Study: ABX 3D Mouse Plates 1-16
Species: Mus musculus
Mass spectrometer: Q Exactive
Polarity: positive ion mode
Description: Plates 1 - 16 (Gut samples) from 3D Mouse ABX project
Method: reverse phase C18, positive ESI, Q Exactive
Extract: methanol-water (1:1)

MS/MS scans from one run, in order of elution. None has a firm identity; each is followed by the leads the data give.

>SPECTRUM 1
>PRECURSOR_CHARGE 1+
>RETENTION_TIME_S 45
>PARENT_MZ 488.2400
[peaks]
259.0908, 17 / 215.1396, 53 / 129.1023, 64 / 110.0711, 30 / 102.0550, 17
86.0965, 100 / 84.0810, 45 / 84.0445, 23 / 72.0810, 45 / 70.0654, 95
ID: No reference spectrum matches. No formula scored well. By mass alone: 110.0711 C5H8N3+, 86.0965 C5H12N+, 84.0810 C5H10N+, 72.0810 C4H10N+, 70.0654 C4H8N+. Commonly read as 110.0711 (histidine immonium), 86.0965 (leucine or isoleucine immonium), 84.0810 (lysine or pipecolate immonium), though other structures fit.

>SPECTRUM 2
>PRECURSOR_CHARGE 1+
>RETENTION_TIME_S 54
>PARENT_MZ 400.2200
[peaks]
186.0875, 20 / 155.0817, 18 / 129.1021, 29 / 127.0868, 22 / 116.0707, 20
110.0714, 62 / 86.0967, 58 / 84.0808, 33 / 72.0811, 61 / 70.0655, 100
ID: Assigned ions: 110.0714 C5H8N3+, 72.0811 C4H10N+, 70.0655 C4H8N+. C17H30N5O6+; most likely C17H29N5O6 as [M+H]+. No structure assigned. Confidence 0.89.

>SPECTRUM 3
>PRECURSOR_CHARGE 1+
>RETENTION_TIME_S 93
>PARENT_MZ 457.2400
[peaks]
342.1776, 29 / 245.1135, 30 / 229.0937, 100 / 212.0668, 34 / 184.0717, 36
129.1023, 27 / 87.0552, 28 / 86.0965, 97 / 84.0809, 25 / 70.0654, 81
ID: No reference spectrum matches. Formula candidates: C19H33N6O7+ (score 0.25, explains 98%). By mass alone: 87.0552 C3H7N2O+, 86.0965 C5H12N+, 84.0809 C5H10N+, 70.0654 C4H8N+. Commonly read as 84.0809 (lysine or pipecolate immonium), 70.0654 (proline immonium), though other structures fit.

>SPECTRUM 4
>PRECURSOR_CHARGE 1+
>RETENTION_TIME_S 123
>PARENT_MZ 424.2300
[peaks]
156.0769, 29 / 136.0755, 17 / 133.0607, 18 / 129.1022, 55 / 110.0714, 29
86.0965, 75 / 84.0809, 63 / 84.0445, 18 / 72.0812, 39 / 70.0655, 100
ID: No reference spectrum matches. No formula scored well. By mass alone: 110.0714 C5H8N3+, 86.0965 C5H12N+, 84.0809 C5H10N+, 72.0812 C4H10N+, 70.0655 C4H8N+. Commonly read as 110.0714 (histidine immonium), 86.0965 (leucine or isoleucine immonium), 84.0809 (lysine or pipecolate immonium), though other structures fit.

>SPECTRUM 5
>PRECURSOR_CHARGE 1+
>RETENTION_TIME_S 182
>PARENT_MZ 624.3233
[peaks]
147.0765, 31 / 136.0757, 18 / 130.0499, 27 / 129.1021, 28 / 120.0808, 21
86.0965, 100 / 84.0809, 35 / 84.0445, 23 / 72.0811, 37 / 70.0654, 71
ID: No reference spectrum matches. Formula candidates: C29H46N5O10+ (score 0.09, explains 100%). By mass alone: 147.0765 C5H11N2O3+, 86.0965 C5H12N+, 84.0809 C5H10N+, 72.0811 C4H10N+, 70.0654 C4H8N+. Commonly read as 86.0965 (leucine or isoleucine immonium), 84.0809 (lysine or pipecolate immonium), 70.0654 (proline immonium), though other structures fit.

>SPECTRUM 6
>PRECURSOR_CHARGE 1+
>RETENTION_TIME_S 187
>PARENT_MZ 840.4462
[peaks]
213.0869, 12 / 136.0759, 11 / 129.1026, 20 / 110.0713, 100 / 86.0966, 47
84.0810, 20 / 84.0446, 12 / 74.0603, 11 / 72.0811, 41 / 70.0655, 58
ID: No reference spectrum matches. No formula scored well. By mass alone: 110.0713 C5H8N3+, 86.0966 C5H12N+, 84.0810 C5H10N+, 72.0811 C4H10N+, 70.0655 C4H8N+. Commonly read as 110.0713 (histidine immonium), 86.0966 (leucine or isoleucine immonium), 84.0810 (lysine or pipecolate immonium), though other structures fit.

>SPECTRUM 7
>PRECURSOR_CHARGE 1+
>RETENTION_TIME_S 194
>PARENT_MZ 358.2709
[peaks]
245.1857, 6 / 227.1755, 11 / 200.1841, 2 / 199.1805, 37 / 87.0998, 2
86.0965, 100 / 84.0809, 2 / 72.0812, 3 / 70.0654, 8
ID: Peaks explained: 245.1857 C12H25N2O3+, 227.1755 C12H23N2O2+, 199.1805 C11H23N2O+, 86.0965 C5H12N+, 70.0654 C4H8N+. C18H36N3O4+; most likely C18H35N3O4 as [M+H]+. No structure assigned. Confidence 0.99.
Structure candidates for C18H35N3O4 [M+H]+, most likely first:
  0.15 Leu-leu-leu, CC(C)CC(N)C(=O)NC(CC(C)C)C(=O)NC(CC(C)C)C(=O)O
  0.04 Ile-Ile-Ile, CCC(C)C(N)C(=O)NC(C(=O)NC(C(=O)O)C(C)CC)C(C)CC
  0.81 something else

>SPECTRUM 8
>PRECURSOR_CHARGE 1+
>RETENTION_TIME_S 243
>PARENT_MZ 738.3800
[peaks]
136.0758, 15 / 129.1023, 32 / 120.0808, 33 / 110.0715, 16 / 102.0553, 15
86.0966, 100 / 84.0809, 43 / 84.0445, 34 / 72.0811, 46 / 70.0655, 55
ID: C37H52N7O9+; most likely C37H51N7O9 as [M+H]+. No structure assigned. This scan alone may not settle the call. Confidence 0.89.

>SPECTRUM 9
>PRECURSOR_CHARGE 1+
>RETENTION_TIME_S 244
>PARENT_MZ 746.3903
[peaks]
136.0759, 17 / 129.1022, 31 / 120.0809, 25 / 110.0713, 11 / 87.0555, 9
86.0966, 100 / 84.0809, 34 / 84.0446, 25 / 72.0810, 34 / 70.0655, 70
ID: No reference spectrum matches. No formula scored well. By mass alone: 86.0966 C5H12N+, 84.0809 C5H10N+, 84.0446 C4H6NO+, 72.0810 C4H10N+, 70.0655 C4H8N+. Commonly read as 86.0966 (leucine or isoleucine immonium), 84.0809 (lysine or pipecolate immonium), 84.0446 (glutamate or glutamine fragment), though other structures fit.

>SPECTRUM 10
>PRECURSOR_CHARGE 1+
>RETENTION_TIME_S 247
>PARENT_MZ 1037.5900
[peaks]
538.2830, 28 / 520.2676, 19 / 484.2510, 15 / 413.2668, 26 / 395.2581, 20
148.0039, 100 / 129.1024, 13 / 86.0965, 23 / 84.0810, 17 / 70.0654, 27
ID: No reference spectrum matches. No formula scored well. By mass alone: 86.0965 C5H12N+, 84.0810 C5H10N+, 70.0654 C4H8N+. Commonly read as 86.0965 (leucine or isoleucine immonium), 84.0810 (lysine or pipecolate immonium), 70.0654 (proline immonium), though other structures fit.

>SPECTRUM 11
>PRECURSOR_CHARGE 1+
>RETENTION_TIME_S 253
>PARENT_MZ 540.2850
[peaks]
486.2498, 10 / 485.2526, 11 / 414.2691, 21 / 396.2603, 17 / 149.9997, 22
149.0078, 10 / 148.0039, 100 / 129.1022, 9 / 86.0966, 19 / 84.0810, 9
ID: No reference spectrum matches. No formula scored well. By mass alone: 86.0966 C5H12N+, 84.0810 C5H10N+. Commonly read as 86.0966 (leucine or isoleucine immonium), though other structures fit.

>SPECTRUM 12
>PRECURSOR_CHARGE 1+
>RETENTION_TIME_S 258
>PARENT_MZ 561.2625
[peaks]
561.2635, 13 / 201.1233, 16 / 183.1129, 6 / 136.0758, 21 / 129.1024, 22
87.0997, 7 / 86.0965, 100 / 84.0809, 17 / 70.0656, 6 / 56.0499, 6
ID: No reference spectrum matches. No formula scored well. By mass alone: 136.0758 C8H10NO+, 86.0965 C5H12N+, 84.0809 C5H10N+, 70.0656 C4H8N+, 56.0499 C3H6N+. Commonly read as 136.0758 (tyrosine immonium), 86.0965 (leucine or isoleucine immonium), 84.0809 (lysine or pipecolate immonium), though other structures fit.

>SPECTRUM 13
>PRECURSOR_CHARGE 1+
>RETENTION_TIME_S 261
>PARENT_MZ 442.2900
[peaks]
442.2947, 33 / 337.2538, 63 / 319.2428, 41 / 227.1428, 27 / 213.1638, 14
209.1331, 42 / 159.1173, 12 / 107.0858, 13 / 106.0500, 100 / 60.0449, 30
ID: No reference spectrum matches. No formula scored well. By mass alone: 159.1173 C12H15+, 107.0858 C8H11+, 106.0500 C3H8NO3+, 60.0449 C2H6NO+.

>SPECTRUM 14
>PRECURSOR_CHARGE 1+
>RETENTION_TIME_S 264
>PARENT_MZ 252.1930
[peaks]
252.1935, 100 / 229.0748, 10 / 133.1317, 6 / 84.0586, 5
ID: The ion is C13H27NNaO2+. This ion alone may not settle the call.

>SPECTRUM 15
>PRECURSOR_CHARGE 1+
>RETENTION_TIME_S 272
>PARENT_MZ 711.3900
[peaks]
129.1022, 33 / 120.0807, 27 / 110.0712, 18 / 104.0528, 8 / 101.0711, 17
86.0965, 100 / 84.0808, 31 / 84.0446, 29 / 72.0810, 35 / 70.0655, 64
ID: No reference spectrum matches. No formula scored well. By mass alone: 86.0965 C5H12N+, 84.0808 C5H10N+, 84.0446 C4H6NO+, 72.0810 C4H10N+, 70.0655 C4H8N+. Commonly read as 86.0965 (leucine or isoleucine immonium), 84.0808 (lysine or pipecolate immonium), 84.0446 (glutamate or glutamine fragment), though other structures fit.

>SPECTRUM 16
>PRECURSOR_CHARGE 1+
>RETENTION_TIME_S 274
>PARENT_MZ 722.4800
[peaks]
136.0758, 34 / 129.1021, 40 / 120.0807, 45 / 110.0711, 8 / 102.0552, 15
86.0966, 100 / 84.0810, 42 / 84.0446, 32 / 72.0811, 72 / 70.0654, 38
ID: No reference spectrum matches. No formula scored well. By mass alone: 120.0807 C8H10N+, 86.0966 C5H12N+, 84.0810 C5H10N+, 72.0811 C4H10N+, 70.0654 C4H8N+. Commonly read as 120.0807 (phenylalanine immonium), 86.0966 (leucine or isoleucine immonium), 84.0810 (lysine or pipecolate immonium), though other structures fit.

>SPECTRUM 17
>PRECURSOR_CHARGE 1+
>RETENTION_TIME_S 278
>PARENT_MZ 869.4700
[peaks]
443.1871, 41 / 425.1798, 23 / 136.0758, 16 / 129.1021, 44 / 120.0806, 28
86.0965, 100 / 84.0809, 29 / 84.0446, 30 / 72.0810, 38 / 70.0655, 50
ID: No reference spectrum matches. No formula scored well. By mass alone: 86.0965 C5H12N+, 84.0809 C5H10N+, 84.0446 C4H6NO+, 72.0810 C4H10N+, 70.0655 C4H8N+. Commonly read as 86.0965 (leucine or isoleucine immonium), 84.0809 (lysine or pipecolate immonium), 84.0446 (glutamate or glutamine fragment), though other structures fit.

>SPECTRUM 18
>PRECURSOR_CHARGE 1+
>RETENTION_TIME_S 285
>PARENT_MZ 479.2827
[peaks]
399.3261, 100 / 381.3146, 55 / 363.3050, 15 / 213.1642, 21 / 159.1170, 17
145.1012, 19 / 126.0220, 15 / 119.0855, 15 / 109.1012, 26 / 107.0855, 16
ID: Fragments: 399.3261 C27H43O2+, 381.3146 C27H41O+, 109.1012 C8H13+. C27H43O5S+; most likely C27H46O7S as [M+H-2H2O]+. No structure assigned. Confidence 0.80.

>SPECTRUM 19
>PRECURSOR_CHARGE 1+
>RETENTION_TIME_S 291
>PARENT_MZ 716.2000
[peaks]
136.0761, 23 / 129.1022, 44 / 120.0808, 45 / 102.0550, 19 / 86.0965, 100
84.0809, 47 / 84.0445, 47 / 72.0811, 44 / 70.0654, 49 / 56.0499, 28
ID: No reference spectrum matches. No formula scored well. By mass alone: 120.0808 C8H10N+, 86.0965 C5H12N+, 84.0809 C5H10N+, 84.0445 C4H6NO+, 70.0654 C4H8N+. Commonly read as 120.0808 (phenylalanine immonium), 86.0965 (leucine or isoleucine immonium), 84.0809 (lysine or pipecolate immonium), though other structures fit.

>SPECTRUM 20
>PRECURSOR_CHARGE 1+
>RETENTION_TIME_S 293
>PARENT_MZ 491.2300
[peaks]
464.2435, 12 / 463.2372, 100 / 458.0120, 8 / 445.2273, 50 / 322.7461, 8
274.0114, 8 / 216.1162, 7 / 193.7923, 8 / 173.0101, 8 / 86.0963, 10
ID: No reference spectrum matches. No formula scored well. Mass differences fit CO to 463.2372. By mass alone: 86.0963 C5H12N+.

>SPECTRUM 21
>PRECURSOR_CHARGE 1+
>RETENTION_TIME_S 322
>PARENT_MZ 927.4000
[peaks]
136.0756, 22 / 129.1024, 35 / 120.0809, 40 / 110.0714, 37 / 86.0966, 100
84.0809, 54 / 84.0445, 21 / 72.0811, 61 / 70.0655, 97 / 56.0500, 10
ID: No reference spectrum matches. No formula scored well. By mass alone: 120.0809 C8H10N+, 86.0966 C5H12N+, 84.0809 C5H10N+, 72.0811 C4H10N+, 70.0655 C4H8N+. Commonly read as 120.0809 (phenylalanine immonium), 86.0966 (leucine or isoleucine immonium), 84.0809 (lysine or pipecolate immonium), though other structures fit.

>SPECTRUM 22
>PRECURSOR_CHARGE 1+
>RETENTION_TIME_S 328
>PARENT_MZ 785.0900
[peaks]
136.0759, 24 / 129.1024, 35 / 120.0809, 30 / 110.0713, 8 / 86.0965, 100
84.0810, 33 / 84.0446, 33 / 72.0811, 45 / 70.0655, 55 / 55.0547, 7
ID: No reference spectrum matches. No formula scored well. By mass alone: 86.0965 C5H12N+, 84.0810 C5H10N+, 84.0446 C4H6NO+, 72.0811 C4H10N+, 70.0655 C4H8N+. Commonly read as 86.0965 (leucine or isoleucine immonium), 84.0810 (lysine or pipecolate immonium), 84.0446 (glutamate or glutamine fragment), though other structures fit.

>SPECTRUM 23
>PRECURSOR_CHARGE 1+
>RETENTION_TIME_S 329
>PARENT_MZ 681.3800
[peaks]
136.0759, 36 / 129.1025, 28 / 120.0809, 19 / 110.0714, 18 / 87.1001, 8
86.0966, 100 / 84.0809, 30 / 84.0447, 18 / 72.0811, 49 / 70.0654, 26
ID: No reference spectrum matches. No formula scored well. By mass alone: 136.0759 C8H10NO+, 86.0966 C5H12N+, 84.0809 C5H10N+, 72.0811 C4H10N+, 70.0654 C4H8N+. Commonly read as 136.0759 (tyrosine immonium), 86.0966 (leucine or isoleucine immonium), 84.0809 (lysine or pipecolate immonium), though other structures fit.

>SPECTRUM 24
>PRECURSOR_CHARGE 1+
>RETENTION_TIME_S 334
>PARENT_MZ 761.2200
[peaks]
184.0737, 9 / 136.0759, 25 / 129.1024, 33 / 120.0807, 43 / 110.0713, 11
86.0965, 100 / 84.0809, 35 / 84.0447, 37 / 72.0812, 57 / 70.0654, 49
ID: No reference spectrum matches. No formula scored well. By mass alone: 120.0807 C8H10N+, 86.0965 C5H12N+, 84.0447 C4H6NO+, 72.0812 C4H10N+, 70.0654 C4H8N+. Commonly read as 120.0807 (phenylalanine immonium), 84.0447 (glutamate or glutamine fragment), 70.0654 (proline immonium), though other structures fit.

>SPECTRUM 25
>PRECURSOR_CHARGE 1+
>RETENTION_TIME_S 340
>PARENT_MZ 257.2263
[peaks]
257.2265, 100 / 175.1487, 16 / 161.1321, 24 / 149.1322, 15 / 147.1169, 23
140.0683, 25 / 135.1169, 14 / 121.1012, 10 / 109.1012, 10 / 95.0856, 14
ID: Peaks explained: 175.1487 C13H19+, 161.1321 C12H17+, 147.1169 C11H15+. The ion is C19H29+. Confidence 1.00.
Structure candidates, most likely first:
  0.17 Androstane-3,17-diol, CC12CCC3C(CCC4CC(O)CCC43C)C1CCC2O as [M+H-2H2O]+
  0.09 CC12CCCC1C1CC=C3CC(O)CCC3(C)C1CC2 as [M+H-H2O]+
  0.09 CC12CCCC=C1CCC1C2CCC2(C)C(O)CCC12 as [M+H-H2O]+
  0.65 something else

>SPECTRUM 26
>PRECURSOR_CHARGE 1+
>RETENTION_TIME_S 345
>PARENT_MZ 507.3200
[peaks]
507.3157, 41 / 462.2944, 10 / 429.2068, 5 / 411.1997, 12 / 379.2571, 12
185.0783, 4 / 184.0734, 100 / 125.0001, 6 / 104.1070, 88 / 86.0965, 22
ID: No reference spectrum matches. No formula scored well. By mass alone: 104.1070 C5H14NO+, 86.0965 C5H12N+. Commonly read as 104.1070 (choline), though other structures fit.

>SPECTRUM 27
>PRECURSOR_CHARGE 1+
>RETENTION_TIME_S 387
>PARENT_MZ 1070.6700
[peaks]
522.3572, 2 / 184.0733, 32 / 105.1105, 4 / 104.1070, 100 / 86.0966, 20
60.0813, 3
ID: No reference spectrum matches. No formula scored well. By mass alone: 104.1070 C5H14NO+, 86.0966 C5H12N+. Commonly read as 104.1070 (choline), though other structures fit.

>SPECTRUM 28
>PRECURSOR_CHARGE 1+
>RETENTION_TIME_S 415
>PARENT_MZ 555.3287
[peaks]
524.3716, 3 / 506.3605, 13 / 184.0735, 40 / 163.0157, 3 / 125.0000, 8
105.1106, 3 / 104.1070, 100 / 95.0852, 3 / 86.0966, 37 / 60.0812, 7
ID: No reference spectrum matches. No formula scored well. By mass alone: 104.1070 C5H14NO+, 86.0966 C5H12N+, 60.0812 C3H10N+. Commonly read as 104.1070 (choline), though other structures fit.

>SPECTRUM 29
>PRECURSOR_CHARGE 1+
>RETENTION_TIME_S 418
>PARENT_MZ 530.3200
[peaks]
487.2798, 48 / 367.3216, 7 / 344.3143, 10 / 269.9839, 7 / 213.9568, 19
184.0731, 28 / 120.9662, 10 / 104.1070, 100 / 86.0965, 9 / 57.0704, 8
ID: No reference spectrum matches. Formula candidates: C25H50NNaO7P+ (score 0.36, explains 74%). By mass alone: 104.1070 C5H14NO+, 86.0965 C5H12N+, 57.0704 C4H9+. Commonly read as 104.1070 (choline), though other structures fit.

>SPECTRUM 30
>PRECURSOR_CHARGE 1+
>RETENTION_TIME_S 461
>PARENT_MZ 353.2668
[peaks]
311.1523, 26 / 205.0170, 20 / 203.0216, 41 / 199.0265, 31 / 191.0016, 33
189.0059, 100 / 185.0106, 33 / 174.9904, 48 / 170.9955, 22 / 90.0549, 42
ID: The ion is C19H38NaO4+. This ion alone may not settle the call. Some main peaks are unassigned, so the spectrum may be mixed.

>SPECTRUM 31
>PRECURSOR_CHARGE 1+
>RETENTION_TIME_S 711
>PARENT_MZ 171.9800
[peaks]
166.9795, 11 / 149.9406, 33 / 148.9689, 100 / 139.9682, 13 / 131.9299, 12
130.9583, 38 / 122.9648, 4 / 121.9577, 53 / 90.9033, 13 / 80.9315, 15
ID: Reads as inorganic or metal-containing ion. Confidence 0.80.
